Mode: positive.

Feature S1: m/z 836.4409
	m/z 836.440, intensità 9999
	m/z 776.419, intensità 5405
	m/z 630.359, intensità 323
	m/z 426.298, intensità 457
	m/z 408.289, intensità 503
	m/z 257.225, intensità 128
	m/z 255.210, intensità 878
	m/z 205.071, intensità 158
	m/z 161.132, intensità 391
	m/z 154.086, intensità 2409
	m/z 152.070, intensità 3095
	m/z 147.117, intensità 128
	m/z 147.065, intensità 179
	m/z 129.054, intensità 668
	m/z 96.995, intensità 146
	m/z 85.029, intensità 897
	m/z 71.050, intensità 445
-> Neutral losses: C2H4O2 to 776.419. Small ions: 161.132 C12H17+, 154.086 C8H12NO2+, 152.070 C8H10NO2+, 129.054 C6H9O3+. Eluted at 9.3 min.

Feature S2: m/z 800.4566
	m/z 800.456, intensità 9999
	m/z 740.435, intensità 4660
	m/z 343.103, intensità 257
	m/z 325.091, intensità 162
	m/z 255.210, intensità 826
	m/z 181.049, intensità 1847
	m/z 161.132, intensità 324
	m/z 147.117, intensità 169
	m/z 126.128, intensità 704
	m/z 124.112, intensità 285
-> Neutral losses: C2H4O2 to 740.435. Small ions: 161.132 C12H17+, 126.128 C8H16N+, 124.112 C8H14N+. Eluted at 9.3 min.

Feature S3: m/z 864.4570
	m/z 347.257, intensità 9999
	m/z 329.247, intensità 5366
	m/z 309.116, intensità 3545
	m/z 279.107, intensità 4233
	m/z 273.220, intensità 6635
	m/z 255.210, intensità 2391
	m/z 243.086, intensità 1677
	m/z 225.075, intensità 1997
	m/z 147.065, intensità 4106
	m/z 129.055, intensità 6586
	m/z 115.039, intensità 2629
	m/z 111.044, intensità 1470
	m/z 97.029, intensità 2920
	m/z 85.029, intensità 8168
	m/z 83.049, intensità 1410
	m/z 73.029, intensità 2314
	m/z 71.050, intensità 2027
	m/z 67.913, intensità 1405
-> Ion formula probably C41H70NO18+. Confidence 0.59. Eluted at 9.5 min.
Peak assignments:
  347.257 C22H35O3+
  329.247 C22H33O2+
  279.107 C11H19O8+
  273.220 C19H29O+
  255.210 C19H27+
  243.086 C11H15O6+
  225.075 C11H13O5+
  147.065 C6H11O4+
  129.055 C6H9O3+
  115.039 C5H7O3+
  111.044 C6H7O2+
  97.029 C5H5O2+
  85.029 C4H5O2+
  83.049 C5H7O+
  73.029 C3H5O2+
  71.050 C4H7O+

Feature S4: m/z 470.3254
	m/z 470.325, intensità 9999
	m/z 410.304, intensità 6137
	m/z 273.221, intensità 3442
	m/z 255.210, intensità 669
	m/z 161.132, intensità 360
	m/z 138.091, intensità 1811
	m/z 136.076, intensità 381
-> Likely formula C29H43NO4 ([M+H]+, ion C29H44NO4+). Confidence 0.86. Eluted at 9.5 min.
Peak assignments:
  470.325 C29H44NO4+ (precursor)
  410.304 C27H40NO2+ (C2H4O2 lost)
  273.221 C19H29O+
  255.210 C19H27+
  161.132 C12H17+
  138.091 C8H12NO+
  136.076 C8H10NO+
Structure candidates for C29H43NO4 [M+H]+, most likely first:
  CC(=O)OC1CC2C3CCC4CC(O)CCC4(C)C3CCC2(C)C1C(C)c1ncc(C)cc1O (in silico) (17%)
  CC(=O)OC1CC2C3CC=C4CC(O)CCC4(C)C3CCC2(C)C1C(C)C1=NCC(C)C(=O)C1 (5%)
  none of these (78%)

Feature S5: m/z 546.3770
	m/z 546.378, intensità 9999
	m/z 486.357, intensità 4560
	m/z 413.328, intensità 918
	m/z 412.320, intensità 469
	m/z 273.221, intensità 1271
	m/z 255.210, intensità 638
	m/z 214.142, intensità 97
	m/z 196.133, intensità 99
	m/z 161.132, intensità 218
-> Candidate ion formulas, none certain: C32H52NO6+ (84% of fragment height). Neutral losses: C2H4O2 to 486.357. Eluted at 9.5 min.

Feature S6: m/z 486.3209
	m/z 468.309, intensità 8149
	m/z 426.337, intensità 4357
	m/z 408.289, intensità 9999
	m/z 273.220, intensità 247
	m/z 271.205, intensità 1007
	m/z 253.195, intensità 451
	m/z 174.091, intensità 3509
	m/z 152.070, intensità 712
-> Likely formula C29H43NO5 ([M+H]+, ion C29H44NO5+). Confidence 0.78. Eluted at 9.2 min.
Peak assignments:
  468.309 C29H42NO4+ (H2O lost)
  408.289 C27H38NO2+ (C2H6O3 lost)
  271.205 C19H27O+
  253.195 C19H25+
  174.091 C11H12NO+
  152.070 C8H10NO2+

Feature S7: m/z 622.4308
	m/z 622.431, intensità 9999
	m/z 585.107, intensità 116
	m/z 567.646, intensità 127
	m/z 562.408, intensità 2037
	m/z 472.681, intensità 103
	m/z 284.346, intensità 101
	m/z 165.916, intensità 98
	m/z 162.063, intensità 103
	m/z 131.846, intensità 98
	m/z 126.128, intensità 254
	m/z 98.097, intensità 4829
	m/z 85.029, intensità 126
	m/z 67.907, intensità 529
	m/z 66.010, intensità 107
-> Candidate ion formulas, none certain: C35H60NO8+ (57% of fragment height). If C35H60NO8+: main product ions: 562.408 C33H56NO6+, 126.128 C8H16N+, 98.097 C6H12N+. Eluted at 9.2 min.

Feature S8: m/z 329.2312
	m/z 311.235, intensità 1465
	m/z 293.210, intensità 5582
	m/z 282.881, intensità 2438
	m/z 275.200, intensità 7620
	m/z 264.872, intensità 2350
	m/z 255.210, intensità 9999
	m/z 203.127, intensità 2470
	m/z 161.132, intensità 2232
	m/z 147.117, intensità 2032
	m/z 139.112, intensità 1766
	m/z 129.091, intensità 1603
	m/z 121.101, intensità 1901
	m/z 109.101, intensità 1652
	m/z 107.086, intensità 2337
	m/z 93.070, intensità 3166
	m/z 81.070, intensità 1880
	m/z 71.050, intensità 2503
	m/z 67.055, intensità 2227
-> The ion is C18H33O5+. Confidence 1.00. Eluted at 9.5 min.
Peak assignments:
  293.210 C18H29O3+ (2 H2O lost)
  275.200 C18H27O2+ (3 H2O lost)
  203.127 C10H19O4+
  161.132 C12H17+
  147.117 C11H15+
  139.112 C9H15O+
  129.091 C7H13O2+
  121.101 C9H13+
  109.101 C8H13+
  107.086 C8H11+
  93.070 C7H9+
  81.070 C6H9+
  71.050 C4H7O+
  67.055 C5H7+

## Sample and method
Organism: Solanum pseudoquina
Mass spectrometer: Q Exactive Plus
Preparation in this study: Herbarium plant material extracted; LC-MS/MS on Q Exactive Plus in positive mode.
Method: positive mode, Q Exactive Plus
Material: herbarium plant specimen
Dataset: RFA Herbarium Solanum samples 2018
Keywords: Solanum, Herbarium
Accession: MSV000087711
